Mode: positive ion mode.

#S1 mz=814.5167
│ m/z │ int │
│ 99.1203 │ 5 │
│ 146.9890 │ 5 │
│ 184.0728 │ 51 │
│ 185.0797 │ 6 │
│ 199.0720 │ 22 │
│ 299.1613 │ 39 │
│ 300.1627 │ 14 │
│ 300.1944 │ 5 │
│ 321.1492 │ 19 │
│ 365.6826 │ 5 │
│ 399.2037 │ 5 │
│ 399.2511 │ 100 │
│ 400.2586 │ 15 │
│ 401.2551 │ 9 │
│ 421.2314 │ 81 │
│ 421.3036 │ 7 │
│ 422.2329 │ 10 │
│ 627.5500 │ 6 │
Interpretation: Tentative composition C36H82NO14P2+. Another ion of the same compound would help confirm this. Estimated probability 0.70. RT = 425 s.
Peaks:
  185.0797 = C9H13O4+
  199.0720 = C6H16O5P+
  321.1492 = C21H21O3+

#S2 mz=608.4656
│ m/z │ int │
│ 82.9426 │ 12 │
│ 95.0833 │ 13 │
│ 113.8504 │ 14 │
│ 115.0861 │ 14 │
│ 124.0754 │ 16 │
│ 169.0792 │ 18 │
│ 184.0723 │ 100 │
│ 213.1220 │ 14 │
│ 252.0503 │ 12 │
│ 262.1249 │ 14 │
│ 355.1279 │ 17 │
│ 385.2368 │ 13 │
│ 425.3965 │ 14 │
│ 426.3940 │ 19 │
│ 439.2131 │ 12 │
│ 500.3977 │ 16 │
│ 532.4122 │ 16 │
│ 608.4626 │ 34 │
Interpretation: Likely formula C32H66NO7P ([M+H]+, ion C32H67NO7P+). Class: Glycerophospholipids. Estimated probability 0.80. RT = 500 s.
Peaks:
  124.0754 = C7H10NO+
  385.2368 = C17H38O7P+
  425.3965 = C27H53O3+ (loss of C5H14NO4P)
  426.3940 = C26H52NO3+ (loss of C6H15O4P)
  532.4122 = C29H59NO5P+ (loss of C3H8O2)
  608.4626 = C32H67NO7P+ precursor

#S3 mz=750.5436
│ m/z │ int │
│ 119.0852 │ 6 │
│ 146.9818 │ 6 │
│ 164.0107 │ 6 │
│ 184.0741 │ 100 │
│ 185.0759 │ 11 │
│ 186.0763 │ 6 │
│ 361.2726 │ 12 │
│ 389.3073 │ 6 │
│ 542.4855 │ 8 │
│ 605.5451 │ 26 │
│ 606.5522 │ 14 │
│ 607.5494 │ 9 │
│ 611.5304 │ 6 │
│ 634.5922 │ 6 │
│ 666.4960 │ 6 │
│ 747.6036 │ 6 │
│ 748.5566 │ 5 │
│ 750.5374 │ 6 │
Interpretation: Tentative composition C43H77NO7P+. Class: Glycerophospholipids. Estimated probability 0.75. RT = 602 s.
Peaks:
  119.0852 = C9H11+
  164.0107 = C4H7NO4P+
  361.2726 = C23H37O3+
  666.4960 = C42H69NO3P+ (loss of CH8O4)
  750.5374 = C43H77NO7P+ precursor

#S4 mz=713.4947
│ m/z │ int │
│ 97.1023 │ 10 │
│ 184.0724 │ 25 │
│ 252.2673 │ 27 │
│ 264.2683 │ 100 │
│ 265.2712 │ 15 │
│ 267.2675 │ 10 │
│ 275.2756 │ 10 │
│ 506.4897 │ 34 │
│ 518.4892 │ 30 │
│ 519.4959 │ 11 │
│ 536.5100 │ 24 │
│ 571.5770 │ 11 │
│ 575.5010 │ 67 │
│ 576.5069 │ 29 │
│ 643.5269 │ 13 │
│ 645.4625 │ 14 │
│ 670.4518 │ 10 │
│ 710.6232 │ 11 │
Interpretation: By mass alone: 97.1023 C7H13+. No formula scored well. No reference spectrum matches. RT = 645 s

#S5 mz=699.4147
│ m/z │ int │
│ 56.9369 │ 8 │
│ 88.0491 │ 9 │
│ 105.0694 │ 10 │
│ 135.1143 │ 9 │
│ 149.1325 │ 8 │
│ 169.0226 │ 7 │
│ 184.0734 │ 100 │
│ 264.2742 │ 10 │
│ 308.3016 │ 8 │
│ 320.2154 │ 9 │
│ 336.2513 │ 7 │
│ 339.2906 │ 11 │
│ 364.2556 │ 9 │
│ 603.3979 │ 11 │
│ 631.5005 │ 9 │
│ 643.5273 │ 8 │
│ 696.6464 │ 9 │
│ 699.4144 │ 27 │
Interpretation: By mass alone: 169.0226 C6H5N2O4+, 149.1325 C11H17+, 105.0694 C8H9+. No formula scored well. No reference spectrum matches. RT = 668 s

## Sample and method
Species named by the depositors: Homo sapiens
Mass spectrometer: maXis
Preparation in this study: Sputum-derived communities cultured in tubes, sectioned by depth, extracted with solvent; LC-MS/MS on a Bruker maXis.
Run details: material: sputum culture section; treatment: untreated
Data set: 3D WinCF Tubes
